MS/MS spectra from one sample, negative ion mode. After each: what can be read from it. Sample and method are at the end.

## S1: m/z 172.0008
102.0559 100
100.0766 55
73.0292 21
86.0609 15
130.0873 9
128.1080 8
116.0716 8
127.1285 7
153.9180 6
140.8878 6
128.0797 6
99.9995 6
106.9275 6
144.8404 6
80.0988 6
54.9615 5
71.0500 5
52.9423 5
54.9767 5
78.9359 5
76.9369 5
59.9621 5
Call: No annotation. Retention time: 986 s. CE 25.

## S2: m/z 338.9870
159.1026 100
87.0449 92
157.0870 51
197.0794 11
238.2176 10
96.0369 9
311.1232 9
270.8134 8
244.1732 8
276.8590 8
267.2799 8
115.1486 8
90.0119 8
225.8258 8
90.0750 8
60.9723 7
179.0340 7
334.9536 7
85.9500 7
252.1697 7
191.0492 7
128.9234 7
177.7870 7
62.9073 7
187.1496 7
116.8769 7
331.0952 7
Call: Unassigned. Retention time: 986 s. CE 30.

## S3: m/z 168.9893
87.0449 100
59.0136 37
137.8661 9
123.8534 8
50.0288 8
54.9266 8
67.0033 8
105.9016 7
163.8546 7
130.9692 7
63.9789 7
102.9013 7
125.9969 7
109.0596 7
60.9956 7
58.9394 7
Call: No annotation. Retention time: 987 s. CE 25.

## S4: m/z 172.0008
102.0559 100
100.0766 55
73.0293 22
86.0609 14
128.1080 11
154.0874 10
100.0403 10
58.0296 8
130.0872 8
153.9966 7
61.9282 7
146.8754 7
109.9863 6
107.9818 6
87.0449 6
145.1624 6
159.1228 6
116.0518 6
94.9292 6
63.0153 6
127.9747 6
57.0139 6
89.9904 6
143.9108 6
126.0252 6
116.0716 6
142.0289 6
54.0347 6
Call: No confident match or formula. Retention time: 987 s. CE 25.

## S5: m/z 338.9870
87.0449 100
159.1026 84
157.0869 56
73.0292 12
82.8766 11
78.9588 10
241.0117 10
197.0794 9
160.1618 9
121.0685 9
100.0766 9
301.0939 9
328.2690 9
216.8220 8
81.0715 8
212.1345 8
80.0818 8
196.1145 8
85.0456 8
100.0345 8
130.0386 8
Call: Unassigned. Retention time: 987 s. CE 30.

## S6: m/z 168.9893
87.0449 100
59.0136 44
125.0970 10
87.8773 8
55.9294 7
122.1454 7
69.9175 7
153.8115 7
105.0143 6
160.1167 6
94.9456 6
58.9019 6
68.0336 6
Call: Unknown. Retention time: 988 s. CE 25.

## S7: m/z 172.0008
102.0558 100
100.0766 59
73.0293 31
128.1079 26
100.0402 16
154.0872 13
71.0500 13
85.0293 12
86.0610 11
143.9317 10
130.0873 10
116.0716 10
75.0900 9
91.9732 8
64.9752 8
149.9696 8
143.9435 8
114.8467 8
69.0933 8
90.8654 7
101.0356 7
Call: Not annotated. Retention time: 988 s. CE 25.

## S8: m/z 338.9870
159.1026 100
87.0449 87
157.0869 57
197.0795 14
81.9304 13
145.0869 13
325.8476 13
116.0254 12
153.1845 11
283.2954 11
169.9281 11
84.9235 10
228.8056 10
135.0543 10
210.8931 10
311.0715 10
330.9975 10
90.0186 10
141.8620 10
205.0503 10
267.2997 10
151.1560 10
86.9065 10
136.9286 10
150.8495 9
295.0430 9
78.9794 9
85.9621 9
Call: No confident match or formula. Retention time: 988 s. CE 30.

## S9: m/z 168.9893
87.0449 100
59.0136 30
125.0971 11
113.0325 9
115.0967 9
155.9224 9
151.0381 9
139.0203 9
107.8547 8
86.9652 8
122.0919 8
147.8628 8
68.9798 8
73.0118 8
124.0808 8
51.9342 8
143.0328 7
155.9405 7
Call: No confident match or formula. Retention time: 989 s. CE 25.

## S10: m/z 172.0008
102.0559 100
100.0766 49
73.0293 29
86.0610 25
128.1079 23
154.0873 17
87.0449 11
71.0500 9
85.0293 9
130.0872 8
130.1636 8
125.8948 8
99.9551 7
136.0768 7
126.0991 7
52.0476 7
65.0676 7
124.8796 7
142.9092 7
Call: Unassigned. Retention time: 989 s. CE 25.

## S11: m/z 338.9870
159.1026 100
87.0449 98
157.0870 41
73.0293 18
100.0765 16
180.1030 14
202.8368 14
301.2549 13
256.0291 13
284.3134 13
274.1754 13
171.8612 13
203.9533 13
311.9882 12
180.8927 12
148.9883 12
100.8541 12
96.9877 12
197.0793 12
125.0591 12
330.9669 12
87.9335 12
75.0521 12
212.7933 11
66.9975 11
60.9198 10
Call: Unknown. Retention time: 989 s. CE 30.

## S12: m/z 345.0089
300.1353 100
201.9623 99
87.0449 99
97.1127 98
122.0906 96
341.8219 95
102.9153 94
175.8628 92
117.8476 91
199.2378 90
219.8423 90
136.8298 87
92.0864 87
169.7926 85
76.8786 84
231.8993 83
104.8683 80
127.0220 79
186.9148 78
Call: Likely inorganic or metal-containing ion. Retention time: 990 s. CE 30.

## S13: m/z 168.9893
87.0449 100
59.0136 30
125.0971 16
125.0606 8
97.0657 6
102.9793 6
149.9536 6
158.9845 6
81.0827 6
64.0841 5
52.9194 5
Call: No annotation. Retention time: 990 s. CE 25.

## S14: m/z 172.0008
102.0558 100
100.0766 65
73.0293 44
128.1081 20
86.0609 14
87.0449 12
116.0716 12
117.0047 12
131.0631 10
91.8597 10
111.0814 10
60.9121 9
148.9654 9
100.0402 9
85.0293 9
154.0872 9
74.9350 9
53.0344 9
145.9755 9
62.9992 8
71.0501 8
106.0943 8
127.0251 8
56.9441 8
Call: No confident match or formula. Retention time: 990 s. CE 25.

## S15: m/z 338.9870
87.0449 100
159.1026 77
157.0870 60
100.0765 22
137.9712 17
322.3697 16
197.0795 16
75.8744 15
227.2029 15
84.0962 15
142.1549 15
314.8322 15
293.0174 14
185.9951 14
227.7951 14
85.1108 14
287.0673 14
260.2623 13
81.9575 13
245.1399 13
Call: Unknown. Retention time: 990 s. CE 30.

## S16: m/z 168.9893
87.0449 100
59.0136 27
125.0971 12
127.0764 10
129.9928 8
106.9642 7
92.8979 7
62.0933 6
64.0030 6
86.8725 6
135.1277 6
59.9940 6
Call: Not annotated. Retention time: 991 s. CE 25.

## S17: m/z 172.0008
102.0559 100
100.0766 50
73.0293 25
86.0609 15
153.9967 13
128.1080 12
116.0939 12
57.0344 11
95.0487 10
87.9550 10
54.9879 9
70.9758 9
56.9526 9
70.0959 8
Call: Not annotated. Retention time: 991 s. CE 25.

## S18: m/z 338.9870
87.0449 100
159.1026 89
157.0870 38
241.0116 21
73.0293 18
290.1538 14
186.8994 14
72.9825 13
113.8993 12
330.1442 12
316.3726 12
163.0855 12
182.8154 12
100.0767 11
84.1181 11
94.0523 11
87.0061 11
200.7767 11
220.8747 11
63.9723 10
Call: No annotation. Retention time: 991 s. CE 30.

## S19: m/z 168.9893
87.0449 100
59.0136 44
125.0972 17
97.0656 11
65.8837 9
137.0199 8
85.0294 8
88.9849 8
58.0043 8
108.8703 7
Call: Not annotated. Retention time: 992 s. CE 25.

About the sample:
Acquired on: Thermo Scientific Orbitrap Fusion
Study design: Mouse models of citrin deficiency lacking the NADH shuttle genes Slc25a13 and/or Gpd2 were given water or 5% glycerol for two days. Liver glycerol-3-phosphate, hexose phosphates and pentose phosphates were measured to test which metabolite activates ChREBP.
Run type: blank
Study: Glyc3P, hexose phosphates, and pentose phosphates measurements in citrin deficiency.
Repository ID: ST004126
